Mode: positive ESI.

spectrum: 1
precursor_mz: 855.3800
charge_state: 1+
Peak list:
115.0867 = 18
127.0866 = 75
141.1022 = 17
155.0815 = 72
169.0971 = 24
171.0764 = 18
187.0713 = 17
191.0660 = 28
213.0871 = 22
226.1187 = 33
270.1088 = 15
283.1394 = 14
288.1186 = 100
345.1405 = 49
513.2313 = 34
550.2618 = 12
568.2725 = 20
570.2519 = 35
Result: Small ions: 171.0764 C7H11N2O3+, 169.0971 C8H13N2O2+, 141.1022 C7H13N2O+, 115.0867 C5H11N2O+. tR 1.6 min.

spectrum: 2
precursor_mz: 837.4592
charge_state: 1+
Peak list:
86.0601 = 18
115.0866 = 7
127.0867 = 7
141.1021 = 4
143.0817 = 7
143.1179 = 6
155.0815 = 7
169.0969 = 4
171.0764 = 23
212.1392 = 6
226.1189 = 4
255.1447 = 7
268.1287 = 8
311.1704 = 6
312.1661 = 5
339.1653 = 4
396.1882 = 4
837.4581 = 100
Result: C36H61N12O11+; most likely C36H60N12O11 as [M+H]+. No structure assigned. tR 1.7 min.
Assigned peaks: m/z 86.0601 C4H8NO+ | m/z 115.0866 C5H11N2O+ | m/z 141.1021 C7H13N2O+ | m/z 143.0817 C6H11N2O2+ | m/z 143.1179 C7H15N2O+ | m/z 169.0969 C8H13N2O2+ | m/z 171.0764 C7H11N2O3+ | m/z 212.1392 C10H18N3O2+ | m/z 226.1189 C10H16N3O3+ | m/z 268.1287 C12H18N3O4+ | m/z 837.4581 C36H61N12O11+ precursor

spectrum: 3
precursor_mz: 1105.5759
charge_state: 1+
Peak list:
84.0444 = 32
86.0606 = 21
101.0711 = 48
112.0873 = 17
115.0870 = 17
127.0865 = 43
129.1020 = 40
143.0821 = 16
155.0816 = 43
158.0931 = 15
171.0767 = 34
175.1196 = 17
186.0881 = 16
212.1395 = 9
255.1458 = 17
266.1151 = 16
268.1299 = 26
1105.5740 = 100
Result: Small ions: 171.0767 C7H11N2O3+, 143.0821 C6H11N2O2+, 129.1020 C6H13N2O+, 115.0870 C5H11N2O+, 101.0711 C4H9N2O+, 86.0606 C4H8NO+, 84.0444 C4H6NO+. tR 1.6 min.

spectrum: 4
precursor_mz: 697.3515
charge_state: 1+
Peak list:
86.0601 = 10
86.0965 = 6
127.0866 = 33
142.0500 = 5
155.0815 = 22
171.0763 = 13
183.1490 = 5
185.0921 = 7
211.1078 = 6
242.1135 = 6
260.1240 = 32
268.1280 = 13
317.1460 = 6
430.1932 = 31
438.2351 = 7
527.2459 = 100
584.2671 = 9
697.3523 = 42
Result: C30H49N8O11+; most likely C30H48N8O11 as [M+H]+. No structure assigned. Class: Polypeptides. tR 1.6 min.
Assigned peaks: m/z 86.0601 C4H8NO+ | m/z 86.0965 C5H12N+ | m/z 142.0500 C6H8NO3+ | m/z 171.0763 C7H11N2O3+ | m/z 183.1490 C10H19N2O+ | m/z 185.0921 C8H13N2O3+ | m/z 211.1078 C10H15N2O3+ | m/z 242.1135 C10H16N3O4+ | m/z 260.1240 C10H18N3O5+ | m/z 268.1280 C10H16N6O3+• | m/z 430.1932 C17H28N5O8+ | m/z 527.2459 C22H35N6O9+ (C8H14N2O2 lost) | m/z 584.2671 C24H38N7O10+ (C6H11NO lost) | m/z 697.3523 C30H49N8O11+ precursor

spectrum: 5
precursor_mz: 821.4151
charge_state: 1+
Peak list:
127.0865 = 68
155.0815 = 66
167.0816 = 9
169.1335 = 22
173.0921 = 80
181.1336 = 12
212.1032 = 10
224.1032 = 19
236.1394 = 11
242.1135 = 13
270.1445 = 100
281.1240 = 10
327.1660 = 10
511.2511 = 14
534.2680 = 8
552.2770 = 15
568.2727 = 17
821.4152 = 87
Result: Best ion formula, uncertain: C36H57N10O12+. tR 1.8 min.
Assigned peaks: m/z 167.0816 C8H11N2O2+ | m/z 169.1335 C9H17N2O+ | m/z 173.0921 C7H13N2O3+ | m/z 181.1336 C10H17N2O+ | m/z 212.1032 C9H14N3O3+ | m/z 224.1032 C10H14N3O3+ | m/z 236.1394 C12H18N3O2+ | m/z 242.1135 C10H16N3O4+ | m/z 270.1445 C12H20N3O4+ | m/z 568.2727 C24H38N7O9+ | m/z 821.4152 C36H57N10O12+ precursor

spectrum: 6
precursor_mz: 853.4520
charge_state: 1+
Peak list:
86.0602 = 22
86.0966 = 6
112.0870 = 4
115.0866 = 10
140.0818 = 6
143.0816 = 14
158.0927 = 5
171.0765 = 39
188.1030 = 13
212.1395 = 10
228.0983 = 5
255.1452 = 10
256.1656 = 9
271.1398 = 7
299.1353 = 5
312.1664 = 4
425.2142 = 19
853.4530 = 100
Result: Best ion formula, uncertain: C36H61N12O12+. tR 1.6 min.
Assigned peaks: m/z 86.0602 C4H8NO+ | m/z 86.0966 C5H12N+ | m/z 112.0870 C5H10N3+ | m/z 115.0866 C5H11N2O+ | m/z 140.0818 C6H10N3O+ | m/z 143.0816 C6H11N2O2+ | m/z 158.0927 C6H12N3O2+ | m/z 171.0765 C7H11N2O3+ | m/z 188.1030 C7H14N3O3+ | m/z 212.1395 C10H18N3O2+ | m/z 255.1452 C11H19N4O3+ | m/z 256.1656 C12H22N3O3+ | m/z 853.4530 C36H61N12O12+ precursor

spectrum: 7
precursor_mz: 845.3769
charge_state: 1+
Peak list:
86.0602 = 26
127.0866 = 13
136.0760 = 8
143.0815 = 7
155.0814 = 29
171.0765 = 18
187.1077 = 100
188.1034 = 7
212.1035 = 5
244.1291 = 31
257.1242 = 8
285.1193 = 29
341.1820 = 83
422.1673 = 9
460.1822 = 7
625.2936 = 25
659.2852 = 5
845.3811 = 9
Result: C37H53N10O13+; most likely C37H52N10O13 as [M+H]+. No structure assigned. tR 1.6 min.
Assigned peaks: m/z 86.0602 C4H8NO+ | m/z 136.0760 C8H10NO+ | m/z 143.0815 C6H11N2O2+ | m/z 171.0765 C7H11N2O3+ | m/z 187.1077 C8H15N2O3+ | m/z 188.1034 C7H14N3O3+ | m/z 212.1035 C9H14N3O3+ | m/z 244.1291 C10H18N3O4+ | m/z 625.2936 C26H41N8O10+ | m/z 659.2852 C34H39N6O8+ (C3H14N4O5 lost) | m/z 845.3811 C37H53N10O13+ precursor
Structure candidates for C37H52N10O13 [M+H]+, most likely first: 10% CC(NC(=O)C1CCCN1C(=O)CNC(=O)C1CCCN1C(=O)C(CC(N)=O)NC(=O)CNC(=O)C1CC(O)CN1C(=O)C(Cc1ccc(O)cc1)NC(=O)CN)C(=O)O (in silico) | 90% not listed

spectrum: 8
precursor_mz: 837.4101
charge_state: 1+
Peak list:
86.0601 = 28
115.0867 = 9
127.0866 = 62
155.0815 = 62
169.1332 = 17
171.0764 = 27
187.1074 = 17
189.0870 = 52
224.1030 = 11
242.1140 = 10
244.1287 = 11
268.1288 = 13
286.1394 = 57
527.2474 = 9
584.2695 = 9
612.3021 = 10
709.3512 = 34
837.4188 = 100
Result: Small ions: 171.0764 C7H11N2O3+, 115.0867 C5H11N2O+, 86.0601 C4H8NO+. tR 1.6 min.

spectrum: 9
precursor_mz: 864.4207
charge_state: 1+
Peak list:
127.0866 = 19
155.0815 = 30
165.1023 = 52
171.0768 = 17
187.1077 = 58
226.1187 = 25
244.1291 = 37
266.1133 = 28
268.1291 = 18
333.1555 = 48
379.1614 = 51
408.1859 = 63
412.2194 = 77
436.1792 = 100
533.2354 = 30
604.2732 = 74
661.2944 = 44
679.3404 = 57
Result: Small ions: 171.0768 C7H11N2O3+, 165.1023 C9H13N2O+. tR 1.8 min.

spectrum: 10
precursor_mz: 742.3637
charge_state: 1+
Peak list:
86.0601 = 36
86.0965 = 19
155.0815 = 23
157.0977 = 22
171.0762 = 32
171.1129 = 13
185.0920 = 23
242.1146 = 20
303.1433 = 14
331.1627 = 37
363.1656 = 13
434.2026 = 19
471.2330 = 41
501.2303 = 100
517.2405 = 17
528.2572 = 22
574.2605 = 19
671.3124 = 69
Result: Small ions: 171.1129 C8H15N2O2+, 171.0762 C7H11N2O3+, 157.0977 C7H13N2O2+, 86.0965 C5H12N+, 86.0601 C4H8NO+. tR 1.6 min.

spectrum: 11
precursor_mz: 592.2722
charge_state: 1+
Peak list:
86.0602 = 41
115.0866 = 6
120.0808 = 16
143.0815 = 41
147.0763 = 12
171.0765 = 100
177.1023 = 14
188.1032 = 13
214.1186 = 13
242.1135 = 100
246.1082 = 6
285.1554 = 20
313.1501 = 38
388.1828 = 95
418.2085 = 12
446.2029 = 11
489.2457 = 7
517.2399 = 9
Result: C26H38N7O9+; most likely C26H37N7O9 as [M+H]+. No structure assigned. tR 1.7 min.
Assigned peaks: m/z 86.0602 C4H8NO+ | m/z 115.0866 C5H11N2O+ | m/z 120.0808 C8H10N+ | m/z 143.0815 C6H11N2O2+ | m/z 147.0763 C5H11N2O3+ | m/z 171.0765 C7H11N2O3+ | m/z 177.1023 C10H13N2O+ | m/z 188.1032 C7H14N3O3+ | m/z 214.1186 C9H16N3O3+ | m/z 242.1135 C10H16N3O4+ | m/z 246.1082 C9H16N3O5+ | m/z 388.1828 C15H26N5O7+ | m/z 446.2029 C21H28N5O6+ (C5H10N2O3 lost) | m/z 489.2457 C23H33N6O6+ (C3H5NO3 lost) | m/z 517.2399 C24H33N6O7+ (C2H5NO2 lost)
Structure candidates for C26H37N7O9 [M+H]+, most likely first: 15% CC(NC(=O)CNC(=O)C1CC(O)CN1C(=O)C(Cc1ccccc1)NC(=O)CN)C(=O)NC(C)C(=O)NCC(=O)O (in silico) | 85% not listed

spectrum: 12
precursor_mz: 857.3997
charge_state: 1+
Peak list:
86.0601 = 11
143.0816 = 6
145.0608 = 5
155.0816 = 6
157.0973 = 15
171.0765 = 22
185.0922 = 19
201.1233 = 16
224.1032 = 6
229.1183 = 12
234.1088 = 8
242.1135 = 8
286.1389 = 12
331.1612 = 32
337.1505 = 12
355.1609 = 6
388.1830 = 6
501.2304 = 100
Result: C35H57N10O15+; most likely C35H56N10O15 as [M+H]+. No structure assigned. tR 1.7 min.
Assigned peaks: m/z 86.0601 C4H8NO+ | m/z 143.0816 C6H11N2O2+ | m/z 145.0608 C5H9N2O3+ | m/z 157.0973 C7H13N2O2+ | m/z 171.0765 C7H11N2O3+ | m/z 185.0922 C8H13N2O3+ | m/z 201.1233 C9H17N2O3+ | m/z 224.1032 C10H14N3O3+ | m/z 229.1183 C10H17N2O4+ | m/z 242.1135 C10H16N3O4+ | m/z 286.1389 C12H20N3O5+

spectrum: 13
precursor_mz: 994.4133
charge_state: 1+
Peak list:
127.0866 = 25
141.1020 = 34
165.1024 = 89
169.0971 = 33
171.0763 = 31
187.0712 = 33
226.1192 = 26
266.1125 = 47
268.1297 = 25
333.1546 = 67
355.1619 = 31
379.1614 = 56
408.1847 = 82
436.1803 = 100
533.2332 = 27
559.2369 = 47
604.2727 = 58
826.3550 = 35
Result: Small ions: 171.0763 C7H11N2O3+, 169.0971 C8H13N2O2+, 165.1024 C9H13N2O+, 141.1020 C7H13N2O+. tR 1.7 min.

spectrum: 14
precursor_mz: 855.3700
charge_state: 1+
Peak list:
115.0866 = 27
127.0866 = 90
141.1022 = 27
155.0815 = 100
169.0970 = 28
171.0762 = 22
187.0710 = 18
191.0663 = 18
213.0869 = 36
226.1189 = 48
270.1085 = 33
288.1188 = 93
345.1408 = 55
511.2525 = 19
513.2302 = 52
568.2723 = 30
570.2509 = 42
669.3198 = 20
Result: Small ions: 171.0762 C7H11N2O3+, 169.0970 C8H13N2O2+, 141.1022 C7H13N2O+, 115.0866 C5H11N2O+. tR 1.6 min.

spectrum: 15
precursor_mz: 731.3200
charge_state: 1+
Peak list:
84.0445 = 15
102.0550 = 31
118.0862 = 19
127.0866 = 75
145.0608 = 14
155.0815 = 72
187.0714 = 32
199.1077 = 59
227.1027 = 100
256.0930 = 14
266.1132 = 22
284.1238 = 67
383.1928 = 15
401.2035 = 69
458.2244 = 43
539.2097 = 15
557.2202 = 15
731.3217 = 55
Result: C29H47N8O14+; most likely C29H46N8O14 as [M+H]+. No structure assigned. tR 1.6 min.
Assigned peaks: m/z 84.0445 C4H6NO+ | m/z 102.0550 C4H8NO2+ | m/z 118.0862 C5H12NO2+ | m/z 145.0608 C5H9N2O3+ | m/z 187.0714 C7H11N2O4+ | m/z 199.1077 C9H15N2O3+ | m/z 227.1027 C10H15N2O4+ | m/z 256.0930 C10H14N3O5+ | m/z 266.1132 C12H16N3O4+ | m/z 284.1238 C12H18N3O5+ | m/z 557.2202 C22H33N6O11+ (C7H14N2O3 lost) | m/z 731.3217 C29H47N8O14+ precursor
Structure candidates for C29H46N8O14 [M+H]+, most likely first: 17% CC(C)C(NC(=O)CNC(=O)C(CCC(=O)O)NC(=O)C1CCCN1C(=O)CNC(=O)C(CCC(=O)O)NC(=O)C(CO)NC(=O)CN)C(=O)O (in silico) | 83% not listed

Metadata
Organism: Bacillus
Instrument: Q Exactive
Preparation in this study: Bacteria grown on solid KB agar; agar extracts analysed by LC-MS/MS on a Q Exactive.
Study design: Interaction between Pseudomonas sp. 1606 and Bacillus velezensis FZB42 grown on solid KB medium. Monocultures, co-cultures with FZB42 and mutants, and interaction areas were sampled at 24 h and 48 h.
Time: 24 h
Strain: FZB42
Project: Pseud Bac interaction
Accession: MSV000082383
